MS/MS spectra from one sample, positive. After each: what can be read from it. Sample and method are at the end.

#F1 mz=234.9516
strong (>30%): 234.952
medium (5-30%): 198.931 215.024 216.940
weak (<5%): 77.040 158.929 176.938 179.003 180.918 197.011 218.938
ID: Likely iron adduct ion: FeC9H7O2S+. (p = 0.65). Elutes at 185 s.

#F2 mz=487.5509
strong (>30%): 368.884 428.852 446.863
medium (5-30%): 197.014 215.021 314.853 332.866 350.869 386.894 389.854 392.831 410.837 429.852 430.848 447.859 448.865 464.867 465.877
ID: Reads as inorganic or metal-containing ion. (p = 0.80). Elutes at 190 s.

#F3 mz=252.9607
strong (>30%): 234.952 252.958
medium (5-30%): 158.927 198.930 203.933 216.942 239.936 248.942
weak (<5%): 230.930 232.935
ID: Reads as inorganic or metal-containing ion. (p = 0.80). Elutes at 190 s.

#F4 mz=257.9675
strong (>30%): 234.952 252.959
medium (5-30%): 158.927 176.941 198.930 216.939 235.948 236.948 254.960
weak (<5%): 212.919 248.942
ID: Reads as inorganic or metal-containing ion. (p = 0.80). Elutes at 196 s.

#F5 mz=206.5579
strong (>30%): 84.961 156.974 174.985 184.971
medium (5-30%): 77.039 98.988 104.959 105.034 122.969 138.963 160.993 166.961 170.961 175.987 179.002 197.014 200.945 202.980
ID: Reads as inorganic or metal-containing ion. (p = 0.80). Elutes at 198 s.

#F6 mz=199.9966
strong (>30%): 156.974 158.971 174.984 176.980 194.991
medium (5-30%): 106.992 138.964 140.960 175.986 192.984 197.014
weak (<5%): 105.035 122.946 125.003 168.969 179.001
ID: Reads as inorganic or metal-containing ion. (p = 0.80). Elutes at 199 s.

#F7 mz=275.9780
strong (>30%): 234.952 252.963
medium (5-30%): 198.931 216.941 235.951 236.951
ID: Reads as inorganic or metal-containing ion. (p = 0.80). Elutes at 200 s.

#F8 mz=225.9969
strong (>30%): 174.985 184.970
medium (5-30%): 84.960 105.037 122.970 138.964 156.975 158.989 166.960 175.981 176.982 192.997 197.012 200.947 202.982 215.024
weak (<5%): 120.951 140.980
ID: Reads as inorganic or metal-containing ion. (p = 0.80). Elutes at 208 s.

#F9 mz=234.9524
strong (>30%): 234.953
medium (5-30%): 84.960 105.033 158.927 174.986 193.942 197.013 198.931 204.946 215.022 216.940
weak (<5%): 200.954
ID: Reads as inorganic or metal-containing ion. (p = 0.80). Elutes at 217 s.

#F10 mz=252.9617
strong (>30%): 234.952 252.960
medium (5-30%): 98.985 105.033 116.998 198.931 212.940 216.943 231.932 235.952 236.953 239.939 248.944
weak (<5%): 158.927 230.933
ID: Reads as inorganic or metal-containing ion. (p = 0.80). Elutes at 221 s.

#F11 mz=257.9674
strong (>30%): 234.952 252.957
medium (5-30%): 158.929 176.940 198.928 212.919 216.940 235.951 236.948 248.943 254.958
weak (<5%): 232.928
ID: Reads as inorganic or metal-containing ion. (p = 0.80). Elutes at 226 s.

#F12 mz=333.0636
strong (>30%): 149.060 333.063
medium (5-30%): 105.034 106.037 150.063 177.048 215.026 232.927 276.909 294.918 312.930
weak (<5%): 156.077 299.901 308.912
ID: Reads as inorganic or metal-containing ion. A better scan would help confirm this. (p = 0.73). Elutes at 229 s.

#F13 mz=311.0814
strong (>30%): 108.045 [C6H6NO+] 156.012 [C6H6NO2S+ (*S(=O)(=O)c1ccc(N)cc1)] 156.077 [C6H10N3O2+ (*Nc1cc(OC)nc(OC)n1)]
medium (5-30%): 92.050 [C6H6N+ (*c1ccc(N)cc1)] 154.062 [C6H8N3O2+ (*Nc1cc(OC)nc(OC)n1)] 155.069 157.080 173.058 218.023 [C6H8N3O4S+ (*S(=O)(=O)Nc1cc(OC)nc(OC)n1)] 245.104 [C12H13N4O2+ (loss of H2O2S)] 311.081 [C12H15N4O4S+ (precursor)]
weak (<5%): 141.054 230.080
ID: Likely Sulfadimethoxine, COc1cc(NS(=O)(=O)c2ccc(N)cc2)nc(OC)n1 (C12H14N4O4S, [M+H]+). Likely class: Benzene and substituted derivatives. (p = 0.79). Elutes at 231 s.
Candidates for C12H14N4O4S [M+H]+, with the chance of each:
Sulfadimethoxine, COc1cc(NS(=O)(=O)c2ccc(N)cc2)nc(OC)n1: 0.79
sulphamoprine, COc1cc(OC)nc(NS(=O)(=O)c2ccc(N)cc2)n1: 0.09
Sulfadoxine, COc1ncnc(NS(=O)(=O)c2ccc(N)cc2)c1OC: 0.05
other: 0.07

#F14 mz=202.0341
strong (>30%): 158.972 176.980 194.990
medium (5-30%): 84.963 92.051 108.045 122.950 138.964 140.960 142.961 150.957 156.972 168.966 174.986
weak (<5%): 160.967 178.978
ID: Reads as inorganic or metal-containing ion. (p = 0.80). Elutes at 232 s.

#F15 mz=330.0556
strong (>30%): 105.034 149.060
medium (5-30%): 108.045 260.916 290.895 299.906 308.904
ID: Candidate ion formulas, none certain: C15H12N3O4S+, score 0.22. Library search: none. Elutes at 233 s.

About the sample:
Mass spectrometer: impact
Method: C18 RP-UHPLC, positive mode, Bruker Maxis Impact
Run type: blank
Dataset: SEED - Disease-associated microbial species, for disease diagnosis and preventionof Type I diabetes
